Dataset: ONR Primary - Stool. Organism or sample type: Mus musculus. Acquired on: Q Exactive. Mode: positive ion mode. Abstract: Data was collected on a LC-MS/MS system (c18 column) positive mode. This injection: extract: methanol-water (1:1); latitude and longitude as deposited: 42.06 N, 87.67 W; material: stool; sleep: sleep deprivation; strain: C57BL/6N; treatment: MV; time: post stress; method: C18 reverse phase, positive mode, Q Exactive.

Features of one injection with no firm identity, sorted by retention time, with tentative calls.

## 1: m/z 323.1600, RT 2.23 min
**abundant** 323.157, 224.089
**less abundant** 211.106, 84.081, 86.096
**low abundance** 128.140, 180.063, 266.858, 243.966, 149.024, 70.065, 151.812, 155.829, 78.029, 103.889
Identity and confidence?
Tentative composition C14H24N2NaO5+. Confidence 0.67.
Peaks:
  70.065 = C4H8N+
  84.081 = C5H10N+
  86.096 = C5H12N+
  149.024 = C8H5O3+
  180.063 = C7H11NNaO3+
  211.106 = C8H16N2NaO3+
  224.089 = C9H15NNaO4+
  323.157 = C14H24N2NaO5+ precursor

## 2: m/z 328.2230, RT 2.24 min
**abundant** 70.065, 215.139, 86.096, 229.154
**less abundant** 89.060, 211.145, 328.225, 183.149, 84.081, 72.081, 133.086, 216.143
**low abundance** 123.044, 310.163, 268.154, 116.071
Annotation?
C16H30N3O4+; most likely C16H29N3O4 as [M+H]+. No structure assigned. Confidence 0.99.
Peaks:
  70.065 = C4H8N+
  72.081 = C4H10N+
  84.081 = C5H10N+
  86.096 = C5H12N+
  123.044 = C7H7O2+
  183.149 = C10H19N2O+
  215.139 = C10H19N2O3+
  229.154 = C11H21N2O3+
  268.154 = C14H22NO4+
  328.225 = C16H30N3O4+ precursor
Possible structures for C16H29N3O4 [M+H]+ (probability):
  0.13 Ile-Pro-Val, CCC(C)C(N)C(=O)N1CCCC1C(=O)NC(C(=O)O)C(C)C
  0.87 none of these

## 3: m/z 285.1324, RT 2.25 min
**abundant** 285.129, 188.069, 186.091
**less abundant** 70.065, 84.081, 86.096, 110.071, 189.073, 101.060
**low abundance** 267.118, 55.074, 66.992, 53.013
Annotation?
Fragments with one fitting formula: 110.071 C5H8N3+, 101.060 C5H9O2+, 86.096 C5H12N+, 84.081 C5H10N+, 70.065 C4H8N+, 53.013 C2HN2+. Commonly read as 110.071 (histidine immonium), 86.096 (leucine or isoleucine immonium), 84.081 (lysine or pipecolate immonium), though other structures fit. Formula: undetermined. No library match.

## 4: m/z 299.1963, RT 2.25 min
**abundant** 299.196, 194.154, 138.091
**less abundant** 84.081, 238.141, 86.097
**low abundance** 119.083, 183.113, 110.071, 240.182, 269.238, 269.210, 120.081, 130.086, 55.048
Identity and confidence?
Tentative composition C15H27N2O4+. Confidence 0.89.
Peaks:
  84.081 = C5H10N+
  86.097 = C5H12N+
  120.081 = C8H10N+
  130.086 = C6H12NO2+
  138.091 = C8H12NO+
  183.113 = C9H15N2O2+
  194.154 = C12H20NO+
  299.196 = C15H27N2O4+ precursor

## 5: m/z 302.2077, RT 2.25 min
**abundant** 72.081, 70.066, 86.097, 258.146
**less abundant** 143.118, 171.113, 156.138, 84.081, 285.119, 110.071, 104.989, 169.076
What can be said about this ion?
C14H28N3O4+; most likely C14H27N3O4 as [M+H]+. No structure assigned. A better scan would help confirm this. Confidence 0.76.
Peaks:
  70.066 = C4H8N+
  72.081 = C4H10N+
  84.081 = C5H10N+
  86.097 = C5H12N+
  110.071 = C5H8N3+
  143.118 = C7H15N2O+
  156.138 = C9H18NO+
  171.113 = C8H15N2O2+

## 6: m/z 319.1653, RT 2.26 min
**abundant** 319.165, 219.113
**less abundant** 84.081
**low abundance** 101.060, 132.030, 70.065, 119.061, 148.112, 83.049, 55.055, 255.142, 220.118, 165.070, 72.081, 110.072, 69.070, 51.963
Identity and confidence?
Tentative composition C17H23N2O4+. A better scan would help confirm this. Confidence 0.70.
Peaks:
  55.055 = C4H7+
  69.070 = C5H9+
  70.065 = C4H8N+
  72.081 = C4H10N+
  83.049 = C5H7O+
  84.081 = C5H10N+
  101.060 = C5H9O2+
  119.061 = C7H7N2+
  132.030 = C4H6NO4+
  148.112 = C10H14N+
  165.070 = C13H9+
  219.113 = C12H15N2O2+
  319.165 = C17H23N2O4+ precursor

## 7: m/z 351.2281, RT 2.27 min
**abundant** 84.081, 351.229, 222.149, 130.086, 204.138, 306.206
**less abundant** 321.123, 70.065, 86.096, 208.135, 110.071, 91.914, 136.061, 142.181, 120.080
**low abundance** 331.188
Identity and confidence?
Precursor loses CH3NO to 306.206. Formula candidates: C19H31N2O4+ (score 0.54, explains 71%). If right, neutral C19H30N2O4, [M+H]+. Assuming C19H31N2O4+: fragments: 306.206 C18H28NO3+, 222.149 C13H20NO2+, 204.138 C13H18NO+, 130.086 C6H12NO2+, 120.080 C8H10N+, 86.096 C5H12N+, 84.081 C5H10N+, 70.065 C4H8N+. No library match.

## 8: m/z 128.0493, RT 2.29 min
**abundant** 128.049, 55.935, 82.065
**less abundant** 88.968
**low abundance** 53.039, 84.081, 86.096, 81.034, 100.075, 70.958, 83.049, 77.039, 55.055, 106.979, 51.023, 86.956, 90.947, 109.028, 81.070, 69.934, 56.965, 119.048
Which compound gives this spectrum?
Ion formula C9H6N+; adduct and structure open. Another ion of the same compound would help confirm this.

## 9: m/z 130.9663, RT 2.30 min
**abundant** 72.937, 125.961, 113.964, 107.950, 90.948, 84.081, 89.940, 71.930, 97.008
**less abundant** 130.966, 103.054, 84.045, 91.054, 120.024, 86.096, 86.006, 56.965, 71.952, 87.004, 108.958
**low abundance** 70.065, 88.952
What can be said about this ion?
Reads as inorganic or metal-containing ion. Confidence 0.80.

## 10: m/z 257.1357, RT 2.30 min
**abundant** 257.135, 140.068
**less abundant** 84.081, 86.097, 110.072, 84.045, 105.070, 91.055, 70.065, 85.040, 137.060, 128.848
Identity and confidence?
Fragments with one fitting formula: 105.070 C8H9+, 91.055 C7H7+, 86.097 C5H12N+, 84.081 C5H10N+, 70.065 C4H8N+. Commonly read as 91.055 (benzyl or tropylium), 86.097 (leucine or isoleucine immonium), 84.081 (lysine or pipecolate immonium), though other structures fit. Formula: undetermined. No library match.

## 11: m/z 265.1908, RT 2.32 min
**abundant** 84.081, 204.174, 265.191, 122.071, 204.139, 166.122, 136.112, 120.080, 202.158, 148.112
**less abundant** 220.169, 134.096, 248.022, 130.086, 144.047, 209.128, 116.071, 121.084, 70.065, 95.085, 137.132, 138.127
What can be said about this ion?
Tentative composition C15H25N2O2+. Confidence 0.79.
Peaks:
  70.065 = C4H8N+
  84.081 = C5H10N+
  95.085 = C7H11+
  116.071 = C5H10NO2+
  120.080 = C8H10N+
  130.086 = C6H12NO2+
  134.096 = C9H12N+
  136.112 = C9H14N+
  137.132 = C10H17+
  138.127 = C9H16N+
  148.112 = C10H14N+
  166.122 = C10H16NO+
  202.158 = C14H20N+
  204.139 = C13H18NO+
  204.174 = C14H22N+
  209.128 = C11H17N2O2+
  220.169 = C14H22NO+
  265.191 = C15H25N2O2+ precursor

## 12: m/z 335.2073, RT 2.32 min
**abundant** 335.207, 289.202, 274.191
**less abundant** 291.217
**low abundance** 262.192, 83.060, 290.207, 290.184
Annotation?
Precursor loses CH2O2 to 289.202. Formula candidates: C17H27N4O3+ (score 0.84, explains 86%); C16H31O7+ (score 0.15, explains 37%). If right, neutral C17H26N4O3, [M+H]+. Assuming C17H27N4O3+: fragment formulas: 291.217 C16H27N4O+, 289.202 C16H25N4O+, 274.191 C16H24N3O+, 262.192 C15H24N3O+, 83.060 C4H7N2+. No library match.

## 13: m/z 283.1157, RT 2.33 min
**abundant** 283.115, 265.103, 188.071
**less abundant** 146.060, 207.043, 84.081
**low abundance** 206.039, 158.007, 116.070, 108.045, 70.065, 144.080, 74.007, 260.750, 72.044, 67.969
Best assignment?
Fragments with one fitting formula: 144.080 C10H10N+, 116.070 C5H10NO2+, 108.045 C6H6NO+, 84.081 C5H10N+, 72.044 C3H6NO+, 70.065 C4H8N+. Commonly read as 84.081 (lysine or pipecolate immonium), though other structures fit. Formula: undetermined. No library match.

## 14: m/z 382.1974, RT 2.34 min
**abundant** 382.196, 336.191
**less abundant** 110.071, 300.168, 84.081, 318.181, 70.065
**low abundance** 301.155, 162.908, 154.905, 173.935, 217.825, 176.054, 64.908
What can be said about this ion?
Tentative composition C18H28N3O6+. A better scan would help confirm this. Confidence 0.63.
Peaks:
  70.065 = C4H8N+
  84.081 = C5H10N+
  110.071 = C5H8N3+
  300.168 = C14H24N2O5+•
  301.155 = C17H21N2O3+
  318.181 = C17H24N3O3+
  336.191 = C17H26N3O4+
  382.196 = C18H28N3O6+ precursor
Possible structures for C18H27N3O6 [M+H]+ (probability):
  0.16 Ser-Leu-Tyr, CC(C)CC(NC(=O)C(N)CO)C(=O)NC(Cc1ccc(O)cc1)C(=O)O
  0.07 Ser-Ile-Tyr, CCC(C)C(NC(=O)C(N)CO)C(=O)NC(Cc1ccc(O)cc1)C(=O)O
  0.77 none of these

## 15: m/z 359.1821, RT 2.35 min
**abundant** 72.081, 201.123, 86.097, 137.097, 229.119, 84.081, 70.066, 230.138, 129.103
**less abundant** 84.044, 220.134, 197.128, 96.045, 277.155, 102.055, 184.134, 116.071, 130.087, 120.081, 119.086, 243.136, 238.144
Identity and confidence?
Tentative composition C16H27N2O7+. A better scan would help confirm this. Confidence 0.68.
Peaks:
  70.066 = C4H8N+
  72.081 = C4H10N+
  84.044 = C4H6NO+
  84.081 = C5H10N+
  86.097 = C5H12N+
  96.045 = C5H6NO+
  102.055 = C4H8NO2+
  116.071 = C5H10NO2+
  119.086 = C9H11+
  120.081 = C8H10N+
  129.103 = C6H13N2O+
  130.087 = C6H12NO2+
  137.097 = C9H13O+
  184.134 = C10H18NO2+
  197.128 = C10H17N2O2+
  201.123 = C9H17N2O3+
  229.119 = C10H17N2O4+
  230.138 = C11H20NO4+
  238.144 = C13H20NO3+
  277.155 = C15H21N2O3+
